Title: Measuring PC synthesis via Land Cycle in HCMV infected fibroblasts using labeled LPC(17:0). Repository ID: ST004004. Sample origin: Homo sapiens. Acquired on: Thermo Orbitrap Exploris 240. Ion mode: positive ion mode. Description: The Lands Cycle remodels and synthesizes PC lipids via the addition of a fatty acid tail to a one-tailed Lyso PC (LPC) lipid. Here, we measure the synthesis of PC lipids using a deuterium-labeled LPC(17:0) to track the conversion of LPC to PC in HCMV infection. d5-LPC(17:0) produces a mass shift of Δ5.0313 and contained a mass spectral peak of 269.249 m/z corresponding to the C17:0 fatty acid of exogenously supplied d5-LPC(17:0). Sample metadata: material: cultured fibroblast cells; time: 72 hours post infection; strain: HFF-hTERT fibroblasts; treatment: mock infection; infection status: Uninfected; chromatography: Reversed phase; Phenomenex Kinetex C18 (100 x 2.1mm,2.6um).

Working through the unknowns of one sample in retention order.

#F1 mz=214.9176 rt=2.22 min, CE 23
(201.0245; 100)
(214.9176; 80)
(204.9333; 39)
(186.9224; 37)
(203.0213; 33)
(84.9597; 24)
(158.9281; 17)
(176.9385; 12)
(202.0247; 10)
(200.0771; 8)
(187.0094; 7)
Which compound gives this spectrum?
Likely inorganic or metal-containing ion. (p = 0.80)

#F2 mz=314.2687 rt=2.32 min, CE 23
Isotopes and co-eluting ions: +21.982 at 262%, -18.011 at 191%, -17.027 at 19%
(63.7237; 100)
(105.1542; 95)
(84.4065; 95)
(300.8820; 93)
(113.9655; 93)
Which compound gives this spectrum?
Tentative composition C18H36NO3+. This scan alone may not settle the call. Much of the strong signal is not assigned to this ion.

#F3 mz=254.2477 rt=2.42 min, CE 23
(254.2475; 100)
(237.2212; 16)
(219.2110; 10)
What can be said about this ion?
Ion formula C16H32NO+; adduct and structure open. This scan alone may not settle the call. (p = 0.95)

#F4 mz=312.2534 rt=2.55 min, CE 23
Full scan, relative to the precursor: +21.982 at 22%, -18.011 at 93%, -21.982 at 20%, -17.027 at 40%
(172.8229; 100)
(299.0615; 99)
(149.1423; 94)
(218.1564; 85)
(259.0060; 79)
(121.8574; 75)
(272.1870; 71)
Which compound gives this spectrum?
Tentative composition C18H34NO3+. Another ion of the same compound would help confirm this. Much of the strong signal is not assigned to this ion.

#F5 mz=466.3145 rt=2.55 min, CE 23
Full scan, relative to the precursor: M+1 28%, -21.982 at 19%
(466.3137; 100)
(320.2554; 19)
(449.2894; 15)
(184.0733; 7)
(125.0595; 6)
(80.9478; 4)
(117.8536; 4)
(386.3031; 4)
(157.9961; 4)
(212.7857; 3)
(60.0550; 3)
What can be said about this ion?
Precursor loses C6H10O4 to 320.2554.

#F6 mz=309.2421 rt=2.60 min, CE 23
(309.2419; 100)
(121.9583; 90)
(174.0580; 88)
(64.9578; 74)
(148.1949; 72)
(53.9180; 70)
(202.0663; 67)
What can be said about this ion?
Tentative composition C19H33O3+. Another ion of the same compound would help confirm this. The spectrum may be mixed.

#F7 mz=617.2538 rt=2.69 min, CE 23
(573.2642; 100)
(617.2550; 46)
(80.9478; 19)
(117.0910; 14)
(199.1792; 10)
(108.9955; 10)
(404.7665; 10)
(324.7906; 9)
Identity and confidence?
Precursor loses CO2 to 573.2642. The spectrum may be mixed.

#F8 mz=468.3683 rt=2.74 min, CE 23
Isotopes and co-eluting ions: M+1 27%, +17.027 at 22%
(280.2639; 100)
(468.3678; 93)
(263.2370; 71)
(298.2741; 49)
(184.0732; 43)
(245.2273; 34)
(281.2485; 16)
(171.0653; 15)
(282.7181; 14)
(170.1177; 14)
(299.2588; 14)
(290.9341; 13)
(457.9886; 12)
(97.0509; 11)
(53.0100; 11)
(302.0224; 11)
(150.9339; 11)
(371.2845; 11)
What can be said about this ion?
Tentative formulas, best first: C27H50NO5+ 0.91.

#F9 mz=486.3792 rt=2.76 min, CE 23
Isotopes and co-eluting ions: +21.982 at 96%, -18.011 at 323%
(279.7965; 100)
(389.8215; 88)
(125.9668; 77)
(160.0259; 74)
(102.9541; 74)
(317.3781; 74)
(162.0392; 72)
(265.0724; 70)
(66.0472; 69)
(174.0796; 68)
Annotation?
Tentative composition C27H52NO6+. Another ion of the same compound would help confirm this. Much of the strong signal is not assigned to this ion.

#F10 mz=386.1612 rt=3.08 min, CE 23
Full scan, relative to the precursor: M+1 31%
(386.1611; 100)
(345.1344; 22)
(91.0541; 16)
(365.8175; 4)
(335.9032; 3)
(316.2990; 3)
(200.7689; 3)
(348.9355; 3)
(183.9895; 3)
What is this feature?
Tentative composition C22H20N5O2+. (p = 0.74)

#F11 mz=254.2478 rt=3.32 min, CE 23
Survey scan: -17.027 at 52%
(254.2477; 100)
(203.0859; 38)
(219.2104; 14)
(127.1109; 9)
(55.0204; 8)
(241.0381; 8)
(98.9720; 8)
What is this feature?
Ion formula C16H32NO+; adduct and structure open. This scan alone may not settle the call.

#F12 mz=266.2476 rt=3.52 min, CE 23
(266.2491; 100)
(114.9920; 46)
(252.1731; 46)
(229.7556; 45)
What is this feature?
Tentative composition C17H32NO+. The spectrum may be mixed.

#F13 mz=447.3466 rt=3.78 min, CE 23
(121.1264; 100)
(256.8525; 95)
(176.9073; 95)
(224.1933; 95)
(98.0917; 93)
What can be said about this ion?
Tentative composition C28H47O4+. Much of the strong signal is not assigned to this ion.

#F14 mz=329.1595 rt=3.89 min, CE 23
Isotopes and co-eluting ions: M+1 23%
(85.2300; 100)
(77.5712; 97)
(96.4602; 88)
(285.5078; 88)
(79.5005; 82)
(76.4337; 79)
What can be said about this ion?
Tentative composition C16H25O7+. This scan alone may not settle the call. Much of the strong signal is not assigned to this ion.

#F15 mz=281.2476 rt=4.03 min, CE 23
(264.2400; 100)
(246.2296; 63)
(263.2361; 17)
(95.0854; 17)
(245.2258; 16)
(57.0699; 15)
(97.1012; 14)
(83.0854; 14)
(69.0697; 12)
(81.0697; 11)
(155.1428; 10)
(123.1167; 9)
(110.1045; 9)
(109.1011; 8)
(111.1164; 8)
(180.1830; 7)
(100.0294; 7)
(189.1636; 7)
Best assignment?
Tentative composition C18H33O2+. The spectrum may be mixed.

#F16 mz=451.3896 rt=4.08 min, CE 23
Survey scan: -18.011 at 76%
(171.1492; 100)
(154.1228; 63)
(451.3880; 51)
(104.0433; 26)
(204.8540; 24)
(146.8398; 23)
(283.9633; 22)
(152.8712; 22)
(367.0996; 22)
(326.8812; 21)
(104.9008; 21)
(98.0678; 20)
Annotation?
Tentative formulas, best first: C27H51N2O3+ 0.19.

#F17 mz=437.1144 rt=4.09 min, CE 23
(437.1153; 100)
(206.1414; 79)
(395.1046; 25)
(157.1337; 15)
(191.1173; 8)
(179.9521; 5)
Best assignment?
Tentatively CCN(CC)c1ccc(N=Nc2c(Cl)cc([N+](=O)[O-])cc2[N+](=O)[O-])c(NC(C)=O)c1 (C18H19ClN6O5, [M+H]+). What was isolated is the M+2 isotope of that ion. (p = 0.53)

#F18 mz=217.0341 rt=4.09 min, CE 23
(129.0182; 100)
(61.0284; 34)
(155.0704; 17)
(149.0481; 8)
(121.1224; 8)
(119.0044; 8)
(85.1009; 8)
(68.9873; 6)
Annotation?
Tentative composition C8H9O7+. The call may need more than this one scan. (p = 0.82).
Candidates for C8H10O8 [M+H-H2O]+, with the chance of each: Citric acid acetate, CC(=O)OC(CC(=O)O)(CC(=O)O)C(=O)O: 7%; Acetyl citrate, CC(=O)OC(=O)CC(O)(CC(=O)O)C(=O)O: 6%; 3-acetyloxycarbonyl-3-hydroxypentanedioic acid, CC(=O)OC(=O)C(O)(CC(=O)O)CC(=O)O: 3%; none of these: 84%

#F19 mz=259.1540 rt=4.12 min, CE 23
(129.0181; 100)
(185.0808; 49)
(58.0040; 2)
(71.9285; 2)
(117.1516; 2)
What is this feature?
Ion C13H23O5+, likely [M+H]+ of C13H22O5; structure open. This scan alone may not settle the call. (p = 0.86).
Candidates for C13H22O5 [M+H]+, with the chance of each: dibutyl 3-oxopentanedioate, CCCCOC(=O)CC(=O)CC(=O)OCCCC: 7%; dibutyl 2-acetylpropanedioate, CCCCOC(=O)C(C(C)=O)C(=O)OCCCC: 4%; none of these: 89%

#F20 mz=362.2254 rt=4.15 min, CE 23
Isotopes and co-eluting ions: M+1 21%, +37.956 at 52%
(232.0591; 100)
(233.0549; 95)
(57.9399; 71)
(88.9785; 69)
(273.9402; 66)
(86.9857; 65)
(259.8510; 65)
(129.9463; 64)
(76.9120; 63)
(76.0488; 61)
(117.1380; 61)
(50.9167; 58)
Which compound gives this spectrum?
Ion formula C18H33O7+; adduct and structure open. What was isolated is the M+1 isotope of that ion.

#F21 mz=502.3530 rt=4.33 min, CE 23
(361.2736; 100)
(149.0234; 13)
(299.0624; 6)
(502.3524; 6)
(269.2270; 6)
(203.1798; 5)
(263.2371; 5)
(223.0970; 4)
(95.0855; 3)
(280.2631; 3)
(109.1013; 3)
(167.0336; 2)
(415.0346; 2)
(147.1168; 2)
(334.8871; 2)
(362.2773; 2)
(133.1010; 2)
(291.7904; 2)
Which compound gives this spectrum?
Likely siloxane background ion. This scan alone may not settle the call. (p = 0.93) The spectrum may be mixed.

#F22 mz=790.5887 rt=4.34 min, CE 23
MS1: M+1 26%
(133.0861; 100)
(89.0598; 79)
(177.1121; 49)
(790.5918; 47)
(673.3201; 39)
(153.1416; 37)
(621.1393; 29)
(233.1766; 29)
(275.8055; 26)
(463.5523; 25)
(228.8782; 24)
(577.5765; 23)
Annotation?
Tentative composition C39H84NO14+. (p = 0.57)

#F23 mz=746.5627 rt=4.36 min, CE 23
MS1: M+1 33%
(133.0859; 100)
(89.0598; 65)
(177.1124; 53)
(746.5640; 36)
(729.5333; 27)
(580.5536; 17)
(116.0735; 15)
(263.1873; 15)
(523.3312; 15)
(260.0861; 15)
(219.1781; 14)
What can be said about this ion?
[M+NH4]+ of C37H76O13; a weak lead is CCCCCCCCCCCCCOCCOCCOCCOCCOCCOCCOCCOCCOCCOCCOCCOCCO or something close to it. Likely class: Organooxygen compounds. (p = 0.52).
Candidates for C37H76O13 [M+NH4]+, with the chance of each: CCCCCCCCCCCCCOCCOCCOCCOCCOCCOCCOCCOCCOCCOCCOCCOCCO: 44%; none of these: 56%

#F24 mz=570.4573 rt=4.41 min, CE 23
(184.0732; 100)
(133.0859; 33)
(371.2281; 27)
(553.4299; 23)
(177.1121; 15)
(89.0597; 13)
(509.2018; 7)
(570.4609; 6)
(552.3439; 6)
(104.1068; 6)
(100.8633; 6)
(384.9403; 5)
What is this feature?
Not annotated. The spectrum may be mixed.

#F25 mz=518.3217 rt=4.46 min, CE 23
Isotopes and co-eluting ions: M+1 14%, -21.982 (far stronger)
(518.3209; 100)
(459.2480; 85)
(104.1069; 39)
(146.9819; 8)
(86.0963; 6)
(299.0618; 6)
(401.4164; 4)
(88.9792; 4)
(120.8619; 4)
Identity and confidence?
Probably LPC 16:0, C24H50NO7P, as [M+Na]+. (p = 0.72)
